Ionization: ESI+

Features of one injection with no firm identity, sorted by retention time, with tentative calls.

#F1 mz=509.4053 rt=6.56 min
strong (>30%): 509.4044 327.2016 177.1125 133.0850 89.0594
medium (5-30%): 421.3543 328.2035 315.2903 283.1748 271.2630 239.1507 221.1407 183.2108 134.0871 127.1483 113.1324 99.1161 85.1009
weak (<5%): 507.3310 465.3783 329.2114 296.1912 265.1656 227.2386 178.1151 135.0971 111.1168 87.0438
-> Likely formula C27H56O8 ([M+H]+, ion C27H57O8+).
Possible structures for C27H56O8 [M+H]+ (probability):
  CCCCCCCCCCCCCOCCOCCOCCOCCOCCOCCOCCO: 0.27
  CC(C)CCCCCCCCCCOCCOCCOCCOCCOCCOCCOCCO: 0.11
  something else: 0.62
Peaks:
  m/z 85.1009 C6H13+
  m/z 99.1161 C7H15+
  m/z 113.1324 C8H17+
  m/z 127.1483 C9H19+
  m/z 183.2108 C13H27+
  m/z 271.2630 C17H35O2+
  m/z 283.1748 C12H27O7+
  m/z 315.2903 C19H39O3+
  m/z 327.2016 C14H31O8+
  m/z 509.4044 precursor

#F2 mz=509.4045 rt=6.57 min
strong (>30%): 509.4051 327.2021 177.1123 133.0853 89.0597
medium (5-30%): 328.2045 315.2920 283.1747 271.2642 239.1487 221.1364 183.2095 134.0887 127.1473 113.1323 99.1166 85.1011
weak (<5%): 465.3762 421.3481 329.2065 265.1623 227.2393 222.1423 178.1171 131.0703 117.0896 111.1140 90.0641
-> Likely formula C27H56O8 ([M+H]+, ion C27H57O8+).
Possible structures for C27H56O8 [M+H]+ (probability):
  CCCCCCCCCCCCCOCCOCCOCCOCCOCCOCCOCCO: 0.27
  CC(C)CCCCCCCCCCOCCOCCOCCOCCOCCOCCOCCO: 0.11
  something else: 0.62
Peaks:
  m/z 85.1011 C6H13+
  m/z 99.1166 C7H15+
  m/z 113.1323 C8H17+
  m/z 127.1473 C9H19+
  m/z 239.1487 C10H23O6+
  m/z 271.2642 C17H35O2+
  m/z 283.1747 C12H27O7+
  m/z 327.2021 C14H31O8+
  m/z 509.4051 precursor

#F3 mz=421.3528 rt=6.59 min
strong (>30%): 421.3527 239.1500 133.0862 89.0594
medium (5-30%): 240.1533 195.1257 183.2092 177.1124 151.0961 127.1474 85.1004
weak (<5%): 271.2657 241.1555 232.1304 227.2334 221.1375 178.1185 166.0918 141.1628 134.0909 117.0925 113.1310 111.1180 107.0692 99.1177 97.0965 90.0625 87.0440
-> Likely formula C23H48O6 ([M+H]+, ion C23H49O6+). This scan alone may not settle the call.
Possible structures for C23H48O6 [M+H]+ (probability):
  2-[2-[2-[2-(2-tridecoxyethoxy)ethoxy]ethoxy]ethoxy]ethanol, CCCCCCCCCCCCCOCCOCCOCCOCCOCCO: 0.34
  CCCCCCCOCCOCCOCCOCCOCCOCCCCCC: 0.03
  CCCCCCCCOCCOCCOCCOCCOCCOCCCCC: 0.03
  CCCCCCCCC(CCCC)OCCOCCOCCOCCOCCO: 0.03
  something else: 0.57
Peaks:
  m/z 85.1004 C6H13+
  m/z 99.1177 C7H15+
  m/z 127.1474 C9H19+
  m/z 151.0961 C6H15O4+
  m/z 421.3527 precursor

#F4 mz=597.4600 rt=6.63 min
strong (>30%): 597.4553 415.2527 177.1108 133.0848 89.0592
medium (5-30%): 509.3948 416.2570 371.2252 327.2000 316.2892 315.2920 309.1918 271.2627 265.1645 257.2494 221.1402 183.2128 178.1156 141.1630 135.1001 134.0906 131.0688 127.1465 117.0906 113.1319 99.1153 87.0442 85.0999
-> Likely formula C31H64O10 ([M+H]+, ion C31H65O10+). Likely class: Organooxygen compounds.
Possible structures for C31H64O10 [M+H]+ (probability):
  CCCCCCCCCCCCCOCCOCCOCCOCCOCCOCCOCCOCCOCCO: 0.35
  CCCCCCCCCCC(C)COCCOCCOCCOCCOCCOCCOCCOCCOCCO: 0.04
  CC(C)CCCCCCCCCCOCCOCCOCCOCCOCCOCCOCCOCCOCCO: 0.04
  CCCCCCCC(CCCCC)OCCOCCOCCOCCOCCOCCOCCOCCOCCO: 0.03
  something else: 0.54
Peaks:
  m/z 87.0442 C4H7O2+
  m/z 89.0592 C4H9O2+
  m/z 113.1319 C8H17+
  m/z 117.0906 C6H13O2+
  m/z 133.0848 C6H13O3+
  m/z 141.1630 C10H21+
  m/z 265.1645 C12H25O6+
  m/z 271.2627 C17H35O2+
  m/z 309.1918 C14H29O7+
  m/z 327.2000 C14H31O8+
  m/z 415.2527 C18H39O10+
  m/z 597.4553 precursor

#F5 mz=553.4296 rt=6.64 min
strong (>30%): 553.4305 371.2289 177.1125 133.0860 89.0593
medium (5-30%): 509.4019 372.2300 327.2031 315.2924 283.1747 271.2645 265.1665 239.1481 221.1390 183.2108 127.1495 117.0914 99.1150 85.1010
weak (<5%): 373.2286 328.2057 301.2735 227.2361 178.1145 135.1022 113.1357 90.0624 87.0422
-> Likely formula C29H60O9 ([M+H]+, ion C29H61O9+). Likely class: Organooxygen compounds.
Possible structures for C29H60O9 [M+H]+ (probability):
  CCCCCCCCCCCCCOCCOCCOCCOCCOCCOCCOCCOCCO: 0.36
  CC(C)CCCCCCCCCCOCCOCCOCCOCCOCCOCCOCCOCCO: 0.05
  something else: 0.59
Peaks:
  m/z 85.1010 C6H13+
  m/z 89.0593 C4H9O2+
  m/z 117.0914 C6H13O2+
  m/z 133.0860 C6H13O3+
  m/z 177.1125 C8H17O4+
  m/z 183.2108 C13H27+
  m/z 221.1390 C10H21O5+
  m/z 227.2361 C15H31O+
  m/z 239.1481 C10H23O6+
  m/z 283.1747 C12H27O7+
  m/z 301.2735 C18H37O3+
  m/z 509.4019 C27H57O8+ (C2H4O lost)
  m/z 553.4305 precursor

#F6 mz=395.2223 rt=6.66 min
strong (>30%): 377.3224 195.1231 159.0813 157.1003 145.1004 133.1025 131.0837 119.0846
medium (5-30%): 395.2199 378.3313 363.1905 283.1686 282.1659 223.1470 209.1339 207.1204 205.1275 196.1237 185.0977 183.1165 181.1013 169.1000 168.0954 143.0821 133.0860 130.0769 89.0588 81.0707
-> Ion formula C25H31O4+; adduct and structure open. This scan alone may not settle the call.

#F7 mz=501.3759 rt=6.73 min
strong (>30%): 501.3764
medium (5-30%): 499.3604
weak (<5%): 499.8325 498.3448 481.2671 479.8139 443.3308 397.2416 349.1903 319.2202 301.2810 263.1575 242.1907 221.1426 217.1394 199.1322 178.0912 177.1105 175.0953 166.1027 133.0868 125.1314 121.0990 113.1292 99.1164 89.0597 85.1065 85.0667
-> Tentative composition C26H54NaO7+.

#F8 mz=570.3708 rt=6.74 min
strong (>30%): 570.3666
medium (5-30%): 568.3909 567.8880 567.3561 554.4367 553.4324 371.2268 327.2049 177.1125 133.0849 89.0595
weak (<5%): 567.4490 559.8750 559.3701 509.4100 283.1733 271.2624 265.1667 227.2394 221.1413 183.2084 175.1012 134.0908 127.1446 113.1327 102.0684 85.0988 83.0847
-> By mass alone: 113.1327 C8H17+, 89.0595 C4H9O2+, 83.0847 C6H11+. Commonly read as 89.0595 (polyethylene glycol unit), though other structures fit.

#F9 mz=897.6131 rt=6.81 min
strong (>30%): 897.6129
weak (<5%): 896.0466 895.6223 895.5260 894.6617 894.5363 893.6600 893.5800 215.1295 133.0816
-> Tentative composition C44H90NaO16+. This ion alone may not settle the call.

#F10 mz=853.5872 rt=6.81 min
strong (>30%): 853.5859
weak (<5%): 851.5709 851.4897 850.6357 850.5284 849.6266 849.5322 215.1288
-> Tentative composition C42H86NaO15+. This ion alone may not settle the call.

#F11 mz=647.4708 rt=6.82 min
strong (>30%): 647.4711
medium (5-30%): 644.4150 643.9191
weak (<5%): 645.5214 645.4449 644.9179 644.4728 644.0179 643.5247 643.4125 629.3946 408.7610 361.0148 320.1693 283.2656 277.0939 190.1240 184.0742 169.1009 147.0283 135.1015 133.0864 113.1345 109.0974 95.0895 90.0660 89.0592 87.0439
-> By mass alone: 169.1009 C13H13+, 133.0864 C6H13O3+, 89.0592 C4H9O2+, 87.0439 C4H7O2+.

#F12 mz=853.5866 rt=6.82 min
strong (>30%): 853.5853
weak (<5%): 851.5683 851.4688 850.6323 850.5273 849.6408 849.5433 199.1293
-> Tentative composition C42H86NaO15+. This ion alone may not settle the call.

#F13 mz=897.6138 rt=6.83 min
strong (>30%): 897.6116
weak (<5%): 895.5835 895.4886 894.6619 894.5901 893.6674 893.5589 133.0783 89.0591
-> Tentative composition C44H90NaO16+. This ion alone may not settle the call.

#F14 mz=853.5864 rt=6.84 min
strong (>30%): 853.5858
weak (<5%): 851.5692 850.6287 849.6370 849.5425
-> Tentative composition C42H86NaO15+. This ion alone may not settle the call.

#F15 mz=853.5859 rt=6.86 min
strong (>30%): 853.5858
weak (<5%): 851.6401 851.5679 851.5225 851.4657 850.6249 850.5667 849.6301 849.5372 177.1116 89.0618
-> Tentative composition C42H86NaO15+. This ion alone may not settle the call.

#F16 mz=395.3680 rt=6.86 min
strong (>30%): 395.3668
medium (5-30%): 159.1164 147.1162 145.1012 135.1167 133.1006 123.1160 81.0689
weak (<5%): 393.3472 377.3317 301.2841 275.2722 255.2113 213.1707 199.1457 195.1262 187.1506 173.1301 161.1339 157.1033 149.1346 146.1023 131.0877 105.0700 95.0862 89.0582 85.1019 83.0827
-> Tentative composition C29H47+. Likely class: Steroids and steroid derivatives.
Possible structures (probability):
  Ikshusterol, CCC(CCC(C)C1CCC2C3C(O)C=C4CC(O)CCC4(C)C3CCC12C)C(C)C as [M+H-2H2O]+: 0.19
  Stigmast-4-ene-3,6-diol, CCC(CCC(C)C1CCC2C3CC(O)C4=CC(O)CCC4(C)C3CCC12C)C(C)C as [M+H-2H2O]+: 0.04
  CCC(CCC(C)C1CCC2C3C=CC4=CC=CCC4(C)C3CCC12C)C(C)C as [M+H]+: 0.04
  something else: 0.73
Peaks:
  m/z 81.0689 C6H9+
  m/z 85.1019 C6H13+
  m/z 95.0862 C7H11+
  m/z 105.0700 C8H9+
  m/z 123.1160 C9H15+
  m/z 133.1006 C10H13+
  m/z 135.1167 C10H15+
  m/z 145.1012 C11H13+
  m/z 147.1162 C11H15+
  m/z 159.1164 C12H15+
  m/z 255.2113 C19H27+
  m/z 275.2722 C20H35+
  m/z 395.3668 precursor

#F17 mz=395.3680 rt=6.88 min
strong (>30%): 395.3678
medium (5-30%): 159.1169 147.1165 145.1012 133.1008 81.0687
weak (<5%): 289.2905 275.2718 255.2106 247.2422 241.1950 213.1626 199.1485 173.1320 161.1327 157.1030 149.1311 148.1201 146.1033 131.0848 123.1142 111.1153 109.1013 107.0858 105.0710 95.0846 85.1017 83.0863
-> Tentative composition C29H47+. Likely class: Steroids and steroid derivatives.
Possible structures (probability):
  Ikshusterol, CCC(CCC(C)C1CCC2C3C(O)C=C4CC(O)CCC4(C)C3CCC12C)C(C)C as [M+H-2H2O]+: 0.19
  Stigmast-4-ene-3,6-diol, CCC(CCC(C)C1CCC2C3CC(O)C4=CC(O)CCC4(C)C3CCC12C)C(C)C as [M+H-2H2O]+: 0.04
  CCC(CCC(C)C1CCC2C3C=CC4=CC=CCC4(C)C3CCC12C)C(C)C as [M+H]+: 0.04
  something else: 0.73
Peaks:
  m/z 83.0863 C6H11+
  m/z 85.1017 C6H13+
  m/z 95.0846 C7H11+
  m/z 107.0858 C8H11+
  m/z 109.1013 C8H13+
  m/z 131.0848 C10H11+
  m/z 133.1008 C10H13+
  m/z 145.1012 C11H13+
  m/z 147.1165 C11H15+
  m/z 159.1169 C12H15+
  m/z 161.1327 C12H17+
  m/z 173.1320 C13H17+
  m/z 199.1485 C15H19+
  m/z 213.1626 C16H21+
  m/z 241.1950 C18H25+
  m/z 247.2422 C18H31+
  m/z 255.2106 C19H27+
  m/z 275.2718 C20H35+
  m/z 395.3678 precursor

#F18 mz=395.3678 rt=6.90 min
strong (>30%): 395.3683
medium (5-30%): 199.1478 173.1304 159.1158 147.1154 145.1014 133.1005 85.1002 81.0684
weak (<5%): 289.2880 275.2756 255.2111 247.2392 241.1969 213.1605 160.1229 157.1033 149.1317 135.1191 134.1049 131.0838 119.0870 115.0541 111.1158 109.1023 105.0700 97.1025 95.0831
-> Ion formula C29H47+; adduct and structure open. This scan alone may not settle the call.
Peaks:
  m/z 85.1002 C6H13+
  m/z 105.0700 C8H9+
  m/z 111.1158 C8H15+
  m/z 115.0541 C9H7+
  m/z 133.1005 C10H13+
  m/z 145.1014 C11H13+
  m/z 149.1317 C11H17+
  m/z 159.1158 C12H15+
  m/z 199.1478 C15H19+
  m/z 255.2111 C19H27+
  m/z 289.2880 C21H37+
  m/z 395.3683 precursor

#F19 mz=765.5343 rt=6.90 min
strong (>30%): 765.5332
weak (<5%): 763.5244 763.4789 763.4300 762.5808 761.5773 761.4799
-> Tentative composition C38H78NaO13+. This ion alone may not settle the call.
